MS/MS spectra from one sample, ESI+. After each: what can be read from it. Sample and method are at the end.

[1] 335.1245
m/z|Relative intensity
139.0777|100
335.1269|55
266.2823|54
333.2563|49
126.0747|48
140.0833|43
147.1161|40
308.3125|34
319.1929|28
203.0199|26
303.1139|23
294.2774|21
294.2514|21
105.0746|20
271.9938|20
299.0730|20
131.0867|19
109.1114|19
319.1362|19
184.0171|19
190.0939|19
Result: The ion is C19H20NaO4+. Another ion of the same compound would help confirm this. Much of the strong signal is not assigned to this ion. It comes off at 6.3 min.

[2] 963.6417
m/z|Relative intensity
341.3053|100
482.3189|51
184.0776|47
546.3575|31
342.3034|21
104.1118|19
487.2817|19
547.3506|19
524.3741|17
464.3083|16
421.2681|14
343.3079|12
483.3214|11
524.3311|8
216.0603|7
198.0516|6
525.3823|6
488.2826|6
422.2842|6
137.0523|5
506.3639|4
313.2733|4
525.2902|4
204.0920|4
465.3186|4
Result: Tentative composition C46H97N2O14P2+. Confidence 0.78. It comes off at 6.4 min.
Peak assignments: 184.0776 = C12H10NO+; 204.0920 = C5H20NO3P2+; 313.2733 = C19H37O3+; 341.3053 = C21H41O3+; 342.3034 = C20H40NO3+

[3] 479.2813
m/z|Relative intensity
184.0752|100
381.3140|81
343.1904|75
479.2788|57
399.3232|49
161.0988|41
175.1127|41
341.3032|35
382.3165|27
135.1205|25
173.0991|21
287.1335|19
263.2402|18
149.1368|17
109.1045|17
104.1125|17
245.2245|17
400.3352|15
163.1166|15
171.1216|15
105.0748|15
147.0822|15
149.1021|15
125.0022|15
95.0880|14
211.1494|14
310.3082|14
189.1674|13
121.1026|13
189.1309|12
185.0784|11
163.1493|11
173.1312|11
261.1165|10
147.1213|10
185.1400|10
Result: By mass alone: 163.1493 C12H19+, 121.1026 C9H13+. It comes off at 6.6 min.

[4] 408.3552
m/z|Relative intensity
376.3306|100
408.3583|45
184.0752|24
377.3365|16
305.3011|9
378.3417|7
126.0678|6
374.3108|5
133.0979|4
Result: Tentative composition C24H46N3O2+. This scan alone may not settle the call. It comes off at 6.6 min.

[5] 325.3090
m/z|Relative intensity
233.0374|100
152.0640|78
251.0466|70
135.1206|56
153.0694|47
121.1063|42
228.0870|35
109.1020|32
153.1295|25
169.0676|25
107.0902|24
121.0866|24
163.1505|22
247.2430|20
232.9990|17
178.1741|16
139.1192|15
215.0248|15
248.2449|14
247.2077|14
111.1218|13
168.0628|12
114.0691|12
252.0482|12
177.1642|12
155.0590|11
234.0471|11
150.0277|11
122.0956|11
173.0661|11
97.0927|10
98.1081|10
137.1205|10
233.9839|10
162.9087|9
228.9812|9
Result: By mass alone: 121.0866 C5H13O3+, 109.1020 C8H13+. It comes off at 6.5 min.

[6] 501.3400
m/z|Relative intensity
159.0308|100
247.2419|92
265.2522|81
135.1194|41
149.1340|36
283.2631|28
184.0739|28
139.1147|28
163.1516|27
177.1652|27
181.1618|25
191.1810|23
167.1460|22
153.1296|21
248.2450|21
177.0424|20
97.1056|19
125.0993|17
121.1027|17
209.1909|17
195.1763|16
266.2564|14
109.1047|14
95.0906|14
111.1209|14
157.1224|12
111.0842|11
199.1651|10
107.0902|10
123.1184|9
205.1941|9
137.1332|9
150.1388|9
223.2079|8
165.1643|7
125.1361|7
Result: By mass alone: 153.1296 C10H17O+, 149.1340 C11H17+, 123.1184 C9H15+, 121.1027 C9H13+. It comes off at 6.5 min.

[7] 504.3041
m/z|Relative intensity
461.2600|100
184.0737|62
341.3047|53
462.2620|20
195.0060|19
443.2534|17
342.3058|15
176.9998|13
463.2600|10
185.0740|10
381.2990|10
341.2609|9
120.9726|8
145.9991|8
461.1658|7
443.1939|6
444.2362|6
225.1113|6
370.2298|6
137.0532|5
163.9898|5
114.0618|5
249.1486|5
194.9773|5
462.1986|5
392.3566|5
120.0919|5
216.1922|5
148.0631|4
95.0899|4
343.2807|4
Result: The ion is C23H48NNaO7P+. It comes off at 6.4 min.

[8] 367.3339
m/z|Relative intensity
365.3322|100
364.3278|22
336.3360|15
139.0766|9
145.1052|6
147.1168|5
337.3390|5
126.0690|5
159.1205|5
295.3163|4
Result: The ion is C27H43+. This scan alone may not settle the call. Much of the strong signal is not assigned to this ion. It comes off at 6.6 min.

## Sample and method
Source given for the study: animalia
Acquired on: maXis
Preparation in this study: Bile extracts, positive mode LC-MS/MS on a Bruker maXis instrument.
Material: bile
Method: positive mode LC-MS/MS, maXis
Title: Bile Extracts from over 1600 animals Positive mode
